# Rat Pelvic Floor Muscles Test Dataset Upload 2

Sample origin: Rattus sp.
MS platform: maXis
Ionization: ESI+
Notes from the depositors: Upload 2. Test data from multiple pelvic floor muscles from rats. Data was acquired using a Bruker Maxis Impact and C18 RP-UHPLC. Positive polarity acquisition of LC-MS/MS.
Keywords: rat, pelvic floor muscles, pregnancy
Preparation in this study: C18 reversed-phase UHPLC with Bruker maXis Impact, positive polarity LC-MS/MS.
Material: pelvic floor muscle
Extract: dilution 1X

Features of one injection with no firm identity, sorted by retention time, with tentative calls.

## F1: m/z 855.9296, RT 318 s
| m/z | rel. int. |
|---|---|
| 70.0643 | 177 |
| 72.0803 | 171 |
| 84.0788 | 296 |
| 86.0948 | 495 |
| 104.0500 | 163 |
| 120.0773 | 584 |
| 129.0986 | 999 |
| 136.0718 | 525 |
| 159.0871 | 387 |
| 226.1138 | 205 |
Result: Small ions: 72.0803 C4H10N+, 70.0643 C4H8N+. No confident formula. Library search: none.

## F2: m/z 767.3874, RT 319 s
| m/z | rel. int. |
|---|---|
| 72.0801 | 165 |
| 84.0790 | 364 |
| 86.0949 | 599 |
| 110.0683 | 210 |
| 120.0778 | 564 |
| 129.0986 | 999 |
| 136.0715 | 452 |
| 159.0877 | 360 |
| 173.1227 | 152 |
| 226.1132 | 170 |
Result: Small ions: 72.0801 C4H10N+. No confident formula. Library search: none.

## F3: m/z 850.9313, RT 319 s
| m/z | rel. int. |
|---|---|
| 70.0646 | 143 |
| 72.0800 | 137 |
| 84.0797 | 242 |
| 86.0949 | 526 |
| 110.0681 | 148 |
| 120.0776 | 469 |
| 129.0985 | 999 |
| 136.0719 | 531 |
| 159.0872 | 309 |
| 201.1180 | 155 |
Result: Small ions: 84.0797 C5H10N+, 72.0800 C4H10N+, 70.0646 C4H8N+. No confident formula. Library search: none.

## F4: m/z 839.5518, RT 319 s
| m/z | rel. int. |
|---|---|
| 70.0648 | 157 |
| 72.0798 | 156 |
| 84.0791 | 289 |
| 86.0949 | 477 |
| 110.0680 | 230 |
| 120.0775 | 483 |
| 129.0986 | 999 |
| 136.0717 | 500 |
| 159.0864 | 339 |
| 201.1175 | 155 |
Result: Small ions: 72.0798 C4H10N+, 70.0648 C4H8N+. No confident formula. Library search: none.

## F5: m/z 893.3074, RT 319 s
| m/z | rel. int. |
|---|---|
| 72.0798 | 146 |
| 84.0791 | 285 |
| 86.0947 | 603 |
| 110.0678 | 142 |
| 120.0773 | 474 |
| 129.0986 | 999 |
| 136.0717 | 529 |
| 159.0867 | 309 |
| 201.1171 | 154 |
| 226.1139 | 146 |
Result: Small ions: 72.0798 C4H10N+. No confident formula. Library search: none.

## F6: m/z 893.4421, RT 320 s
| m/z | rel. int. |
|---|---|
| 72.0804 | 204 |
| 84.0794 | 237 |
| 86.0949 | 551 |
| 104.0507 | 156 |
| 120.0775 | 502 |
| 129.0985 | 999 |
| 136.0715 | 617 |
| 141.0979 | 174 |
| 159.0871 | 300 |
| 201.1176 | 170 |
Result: Small ions: 72.0804 C4H10N+. No confident formula. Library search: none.

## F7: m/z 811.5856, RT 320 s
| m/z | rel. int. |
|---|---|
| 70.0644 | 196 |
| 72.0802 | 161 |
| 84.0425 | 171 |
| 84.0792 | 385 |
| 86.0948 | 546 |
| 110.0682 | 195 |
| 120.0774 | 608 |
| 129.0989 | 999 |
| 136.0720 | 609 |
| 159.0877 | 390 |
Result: Small ions: 72.0802 C4H10N+, 70.0644 C4H8N+. No confident formula. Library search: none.

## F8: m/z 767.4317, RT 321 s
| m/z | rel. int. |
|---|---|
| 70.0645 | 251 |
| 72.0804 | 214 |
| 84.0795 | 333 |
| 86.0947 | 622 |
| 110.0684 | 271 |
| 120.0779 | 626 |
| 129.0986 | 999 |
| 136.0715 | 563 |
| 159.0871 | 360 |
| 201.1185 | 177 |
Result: Small ions: 84.0795 C5H10N+, 72.0804 C4H10N+, 70.0645 C4H8N+. No confident formula. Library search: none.
